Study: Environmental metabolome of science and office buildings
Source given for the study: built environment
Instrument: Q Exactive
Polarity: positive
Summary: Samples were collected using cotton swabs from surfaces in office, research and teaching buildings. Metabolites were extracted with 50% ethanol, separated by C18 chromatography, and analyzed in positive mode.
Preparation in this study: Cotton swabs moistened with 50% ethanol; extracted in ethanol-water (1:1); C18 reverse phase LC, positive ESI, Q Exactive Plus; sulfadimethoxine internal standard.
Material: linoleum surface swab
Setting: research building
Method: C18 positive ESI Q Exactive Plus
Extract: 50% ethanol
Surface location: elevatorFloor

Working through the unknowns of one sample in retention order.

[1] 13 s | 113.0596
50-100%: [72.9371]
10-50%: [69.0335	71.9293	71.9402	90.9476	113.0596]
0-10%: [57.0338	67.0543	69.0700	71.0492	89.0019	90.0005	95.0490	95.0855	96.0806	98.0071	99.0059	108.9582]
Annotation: Ion formula C6H9O2+; adduct and structure open. This scan alone may not settle the call. Much of the strong signal is not assigned to this ion.

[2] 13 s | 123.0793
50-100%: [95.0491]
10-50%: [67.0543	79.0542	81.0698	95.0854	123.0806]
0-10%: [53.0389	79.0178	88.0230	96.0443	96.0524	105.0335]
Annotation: Likely formula C8H10O ([M+H]+, ion C8H11O+). Confidence 0.75.
Assigned peaks: 123.0806 precursor | 95.0854 C7H11+ (loss of CO) | 95.0491 C6H7O+ (loss of C2H4) | 81.0698 C6H9+ (loss of C2H2O) | 79.0542 C6H7+ (loss of C2H4O) | 79.0178 C5H3O+ (loss of C3H8) | 67.0543 C5H7+ (loss of C3H4O)

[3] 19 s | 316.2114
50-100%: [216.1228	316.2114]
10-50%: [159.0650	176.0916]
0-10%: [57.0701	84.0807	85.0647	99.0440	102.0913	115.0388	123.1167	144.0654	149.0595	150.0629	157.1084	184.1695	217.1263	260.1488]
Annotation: Tentatively COC(=O)CCC(=O)OCCN1C(C)(C)CC(O)CC1(C)C (C16H29NO5, [M+H]+). Confidence 0.65.
Ranked candidates for C16H29NO5 [M+H]+: COC(=O)CCC(=O)OCCN1C(C)(C)CC(O)CC1(C)C, p=65% | C=C(CC(=O)OC)OOCCN1C(C)(C)CC(O)CC1(C)C, p=6% | COC(=O)CCC(=O)OCCN1C(C)(C)CCC(O)C1(C)C, p=3% | something else, p=26%
Assigned peaks: 316.2114 precursor | 216.1228 C10H18NO4+ | 176.0916 C7H14NO4+ | 159.0650 C7H11O4+ | 123.1167 C9H15+ | 115.0388 C5H7O3+ | 102.0913 C5H12NO+ | 85.0647 C5H9O+ | 84.0807 C5H10N+

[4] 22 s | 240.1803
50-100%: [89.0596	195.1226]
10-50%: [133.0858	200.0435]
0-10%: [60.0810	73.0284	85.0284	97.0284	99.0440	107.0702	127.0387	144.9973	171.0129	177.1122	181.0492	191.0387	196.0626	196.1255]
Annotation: Tentatively 3,6,9,12-Tetraoxatetradecan-1-ol, CCOCCOCCOCCOCCO (C10H22O5, [M+NH4]+). Likely class: Organooxygen compounds. Confidence 0.70.
Ranked candidates for C10H22O5 [M+NH4]+: 3,6,9,12-Tetraoxatetradecan-1-ol, CCOCCOCCOCCOCCO, p=70% | something else, p=30%
Assigned peaks: 195.1226 C8H19O5+ (loss of C2H7N) | 177.1122 C8H17O4+ (loss of C2H9NO) | 107.0702 C4H11O3+ | 99.0440 C5H7O2+ | 97.0284 C5H5O2+ | 89.0596 C4H9O2+ | 85.0284 C4H5O2+ | 73.0284 C3H5O2+

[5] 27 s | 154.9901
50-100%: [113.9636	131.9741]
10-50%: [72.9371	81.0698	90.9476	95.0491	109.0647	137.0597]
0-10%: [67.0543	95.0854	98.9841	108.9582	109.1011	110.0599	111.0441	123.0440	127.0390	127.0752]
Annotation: Reads as iron adduct ion (FeC4H7N2O+). Confidence 0.89.

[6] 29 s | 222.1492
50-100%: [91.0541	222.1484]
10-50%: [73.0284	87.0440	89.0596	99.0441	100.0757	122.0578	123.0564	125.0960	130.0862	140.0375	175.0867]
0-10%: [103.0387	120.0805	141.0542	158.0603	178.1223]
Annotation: Ion formula probably C13H20NO2+. Confidence 0.57.
Assigned peaks: 222.1484 precursor | 178.1223 C11H16NO+ (loss of C2H4O) | 130.0862 C6H12NO2+ (loss of C7H8) | 125.0960 C8H13O+ (loss of C5H7NO) | 120.0805 C8H10N+ | 100.0757 C5H10NO+ | 99.0441 C5H7O2+ | 91.0541 C7H7+ | 87.0440 C4H7O2+ | 73.0284 C3H5O2+

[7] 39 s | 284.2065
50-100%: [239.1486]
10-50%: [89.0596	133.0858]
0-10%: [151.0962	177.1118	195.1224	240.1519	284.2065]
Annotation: Tentatively 3,6,9,12,15-Pentaoxaheptadecan-1-ol, CCOCCOCCOCCOCCOCCO (C12H26O6, [M+NH4]+). Confidence 0.55.
Ranked candidates for C12H26O6 [M+NH4]+: 3,6,9,12,15-Pentaoxaheptadecan-1-ol, CCOCCOCCOCCOCCOCCO, p=55% | something else, p=45%
Assigned peaks: 284.2065 precursor | 239.1486 C10H23O6+ (loss of C2H7N) | 133.0858 C6H13O3+ | 89.0596 C4H9O2+

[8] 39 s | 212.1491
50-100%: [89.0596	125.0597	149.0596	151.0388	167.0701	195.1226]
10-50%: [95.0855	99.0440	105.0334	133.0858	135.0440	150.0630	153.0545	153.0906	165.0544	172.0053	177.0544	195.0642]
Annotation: Likely formula C8H18O5 ([M+NH4]+, ion C8H22NO5+). Much of the strong signal is not assigned to this ion.

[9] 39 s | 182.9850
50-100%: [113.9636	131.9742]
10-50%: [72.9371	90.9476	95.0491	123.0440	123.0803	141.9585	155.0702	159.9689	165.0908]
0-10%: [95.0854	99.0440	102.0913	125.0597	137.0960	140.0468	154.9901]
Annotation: Reads as iron adduct ion (FeC5H7N2O2+). Confidence 0.88.

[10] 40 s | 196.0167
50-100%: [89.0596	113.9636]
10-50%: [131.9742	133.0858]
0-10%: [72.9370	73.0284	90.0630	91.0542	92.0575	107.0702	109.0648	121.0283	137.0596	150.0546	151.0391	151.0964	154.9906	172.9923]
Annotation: Likely metal adduct ion. Confidence 0.68.

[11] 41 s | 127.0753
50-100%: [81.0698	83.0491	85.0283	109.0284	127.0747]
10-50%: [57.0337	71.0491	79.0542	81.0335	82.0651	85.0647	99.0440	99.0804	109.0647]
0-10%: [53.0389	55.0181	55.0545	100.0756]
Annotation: Likely formula C7H10O2 ([M+H]+, ion C7H11O2+). Confidence 0.80.
Assigned peaks: 127.0747 precursor | 109.0647 C7H9O+ (loss of H2O) | 99.0804 C6H11O+ (loss of CO) | 99.0440 C5H7O2+ (loss of C2H4) | 85.0647 C5H9O+ (loss of C2H2O) | 85.0283 C4H5O2+ (loss of C3H6) | 83.0491 C5H7O+ (loss of C2H4O) | 81.0698 C6H9+ (loss of CH2O2) | 81.0335 C5H5O+ (loss of C2H6O) | 79.0542 C6H7+ (loss of CH4O2) | 71.0491 C4H7O+ (loss of C3H4O) | 57.0337 C3H5O+ (loss of C4H6O) | 55.0545 C4H7+ (loss of C3H4O2) | 55.0181 C3H3O+ (loss of C4H8O) | 53.0389 C4H5+ (loss of C3H6O2)

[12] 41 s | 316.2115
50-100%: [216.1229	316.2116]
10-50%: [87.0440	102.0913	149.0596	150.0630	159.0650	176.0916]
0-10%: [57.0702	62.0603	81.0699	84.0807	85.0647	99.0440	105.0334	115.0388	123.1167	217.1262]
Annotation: Tentatively COC(=O)CCC(=O)OCCN1C(C)(C)CC(O)CC1(C)C (C16H29NO5, [M+H]+). Confidence 0.62.
Ranked candidates for C16H29NO5 [M+H]+: COC(=O)CCC(=O)OCCN1C(C)(C)CC(O)CC1(C)C, p=62% | C=C(CC(=O)OC)OOCCN1C(C)(C)CC(O)CC1(C)C, p=6% | COC(=O)CCC(=O)OCCN1C(C)(C)CCC(O)C1(C)C, p=3% | something else, p=29%
Assigned peaks: 316.2116 precursor | 216.1229 C10H18NO4+ | 176.0916 C7H14NO4+ | 159.0650 C7H11O4+ | 149.0596 C9H9O2+ | 123.1167 C9H15+ | 115.0388 C5H7O3+ | 102.0913 C5H12NO+ | 87.0440 C4H7O2+ | 85.0647 C5H9O+ | 84.0807 C5H10N+

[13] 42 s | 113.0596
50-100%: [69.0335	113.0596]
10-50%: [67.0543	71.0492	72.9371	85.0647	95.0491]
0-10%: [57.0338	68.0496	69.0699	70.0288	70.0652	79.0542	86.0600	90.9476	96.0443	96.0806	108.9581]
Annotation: Losses from the precursor: H2O to 95.0491, CO to 85.0647, C2H2O to 71.0492, CH2O2 to 67.0543. Low-mass fragments fit 95.0491 C6H7O+, 85.0647 C5H9O+, 79.0542 C6H7+, 71.0492 C4H7O+, 70.0288 C3H4NO+, 69.0699 C5H9+, 69.0335 C4H5O+, 68.0496 C4H6N+, 67.0543 C5H7+, 57.0338 C3H5O+.

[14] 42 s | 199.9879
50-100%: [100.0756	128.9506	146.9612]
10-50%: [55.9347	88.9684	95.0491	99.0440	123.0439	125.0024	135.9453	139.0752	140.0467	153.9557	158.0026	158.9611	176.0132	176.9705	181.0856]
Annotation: Reads as iron adduct ion (FeC5H8N2O3+). Confidence 0.94.

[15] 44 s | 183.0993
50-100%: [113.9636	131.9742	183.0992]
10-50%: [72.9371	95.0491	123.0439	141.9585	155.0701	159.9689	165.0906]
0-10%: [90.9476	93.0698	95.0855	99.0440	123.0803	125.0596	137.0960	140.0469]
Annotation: Ion formula probably C6H11N6O+. This scan alone may not settle the call. Much of the strong signal is not assigned to this ion.

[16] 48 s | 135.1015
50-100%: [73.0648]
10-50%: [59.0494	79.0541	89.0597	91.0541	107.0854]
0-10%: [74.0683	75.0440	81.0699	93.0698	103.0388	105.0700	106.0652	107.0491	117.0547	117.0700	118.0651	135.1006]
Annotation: Likely formula C6H14O3 ([M+H]+, ion C6H15O3+). This scan alone may not settle the call. Confidence 0.92.
Ranked candidates for C6H14O3 [M+H]+: 2-(2-Ethoxyethoxy)ethanol, CCOCCOCCO, p=41% | something else, p=59%
Assigned peaks: 135.1006 precursor | 89.0597 C4H9O2+ (loss of C2H6O) | 73.0648 C4H9O+ (loss of C2H6O2) | 59.0494 C3H7O+ (loss of C3H8O2)

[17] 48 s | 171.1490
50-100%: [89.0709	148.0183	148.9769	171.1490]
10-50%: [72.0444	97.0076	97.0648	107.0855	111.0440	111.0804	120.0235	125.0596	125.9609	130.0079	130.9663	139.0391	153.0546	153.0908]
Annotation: Ion formula C9H19N2O+; adduct and structure open. This scan alone may not settle the call. Much of the strong signal is not assigned to this ion.

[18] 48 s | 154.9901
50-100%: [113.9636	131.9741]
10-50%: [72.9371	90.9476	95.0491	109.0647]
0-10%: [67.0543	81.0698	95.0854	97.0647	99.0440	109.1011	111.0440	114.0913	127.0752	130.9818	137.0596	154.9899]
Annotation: Reads as iron adduct ion (FeC4H7N2O+). Confidence 0.89.

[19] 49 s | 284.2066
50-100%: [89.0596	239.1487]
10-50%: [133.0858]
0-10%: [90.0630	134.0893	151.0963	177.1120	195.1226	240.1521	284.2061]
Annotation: Tentatively 3,6,9,12,15-Pentaoxaheptadecan-1-ol, CCOCCOCCOCCOCCOCCO (C12H26O6, [M+NH4]+). Confidence 0.55.
Ranked candidates for C12H26O6 [M+NH4]+: 3,6,9,12,15-Pentaoxaheptadecan-1-ol, CCOCCOCCOCCOCCOCCO, p=55% | something else, p=45%
Assigned peaks: 284.2061 precursor | 239.1487 C10H23O6+ (loss of C2H7N) | 133.0858 C6H13O3+ | 89.0596 C4H9O2+

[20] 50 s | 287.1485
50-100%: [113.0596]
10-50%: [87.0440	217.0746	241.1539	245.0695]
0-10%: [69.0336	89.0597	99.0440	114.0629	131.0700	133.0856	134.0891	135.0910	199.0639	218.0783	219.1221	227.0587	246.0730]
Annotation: Tentatively C=C(C)C(=O)OCCOCCOCCOC(=O)C(=C)C (C14H22O6, [M+H]+). Confidence 0.52.
Ranked candidates for C14H22O6 [M+H]+: C=C(C)C(=O)OCCOCCOCCOC(=O)C(=C)C, p=52% | CC=CC(=O)OCCOCCOCCOC(=O)C=CC, p=3% | something else, p=45%
Assigned peaks: 219.1221 C10H19O5+ (loss of C4H4O) | 131.0700 C6H11O3+ | 113.0596 C6H9O2+ | 89.0597 C4H9O2+ | 87.0440 C4H7O2+ | 69.0336 C4H5O+

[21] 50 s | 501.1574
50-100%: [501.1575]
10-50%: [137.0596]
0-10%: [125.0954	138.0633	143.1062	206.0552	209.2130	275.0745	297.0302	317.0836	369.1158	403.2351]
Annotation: Tentatively Kelampayoside A, COc1cc(OC2OC(COC3OCC(O)(CO)C3O)C(O)C(O)C2O)cc(OC)c1OC or a related isomer (C20H30O13, [M+Na]+). Confidence 0.60.
Ranked candidates for C20H30O13 [M+Na]+: Kelampayoside A, COc1cc(OC2OC(COC3OCC(O)(CO)C3O)C(O)C(O)C2O)cc(OC)c1OC, p=10% | COc1cc(OC2OC(COC3OCC(O)C(O)C3O)C(O)C(O)C2O)cc(OC)c1OC, p=5% | something else, p=85%
Assigned peaks: 501.1575 precursor | 369.1158 C15H22NaO9+ | 317.0836 C11H18NaO9+ | 137.0596 C8H9O2+

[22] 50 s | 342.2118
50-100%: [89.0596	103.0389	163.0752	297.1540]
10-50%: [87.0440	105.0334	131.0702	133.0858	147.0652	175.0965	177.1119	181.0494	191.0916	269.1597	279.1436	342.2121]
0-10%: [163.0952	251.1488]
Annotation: Likely formula C14H28O8 ([M+NH4]+, ion C14H32NO8+). Confidence 0.88.
Ranked candidates for C14H28O8 [M+NH4]+: CCOC(=O)COCCOCCOCCOCCOCCO, p=12% | something else, p=88%
Assigned peaks: 342.2121 precursor | 297.1540 C12H25O8+ (loss of C2H7N) | 279.1436 C12H23O7+ (loss of C2H9NO) | 269.1597 C11H25O7+ (loss of C3H7NO) | 251.1488 C11H23O6+ (loss of C3H9NO2) | 181.0494 C9H9O4+ | 177.1119 C8H17O4+ | 175.0965 C8H15O4+ | 163.0752 C10H11O2+ | 147.0652 C6H11O4+ | 133.0858 C6H13O3+ | 131.0702 C6H11O3+ | 105.0334 C7H5O+ | 103.0389 C4H7O3+ | 89.0596 C4H9O2+ | 87.0440 C4H7O2+

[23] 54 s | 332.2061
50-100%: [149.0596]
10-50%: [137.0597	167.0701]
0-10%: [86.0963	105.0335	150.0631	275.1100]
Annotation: Likely formula C16H26O6 ([M+NH4]+, ion C16H30NO6+). This scan alone may not settle the call. Confidence 0.72.
Assigned peaks: 167.0701 C9H11O3+ | 149.0596 C9H9O2+ | 137.0597 C8H9O2+ | 105.0335 C7H5O+

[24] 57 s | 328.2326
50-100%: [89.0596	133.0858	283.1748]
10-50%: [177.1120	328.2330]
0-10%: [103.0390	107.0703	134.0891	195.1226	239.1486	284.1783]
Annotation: Tentatively CCOCCOCCOCCOCCOCCOCCO (C14H30O7, [M+NH4]+). Confidence 0.63.
Ranked candidates for C14H30O7 [M+NH4]+: CCOCCOCCOCCOCCOCCOCCO, p=63% | something else, p=37%
Assigned peaks: 328.2330 precursor | 283.1748 C12H27O7+ (loss of C2H7N) | 239.1486 C10H23O6+ (loss of C4H11NO) | 177.1120 C8H17O4+ | 133.0858 C6H13O3+ | 89.0596 C4H9O2+

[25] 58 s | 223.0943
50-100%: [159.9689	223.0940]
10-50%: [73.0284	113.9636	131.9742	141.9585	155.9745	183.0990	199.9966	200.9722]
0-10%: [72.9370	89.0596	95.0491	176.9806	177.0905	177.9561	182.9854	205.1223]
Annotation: Ion formula probably C10H16NaO4+. This ion alone may not settle the call. Much of the strong signal is not assigned to this ion.
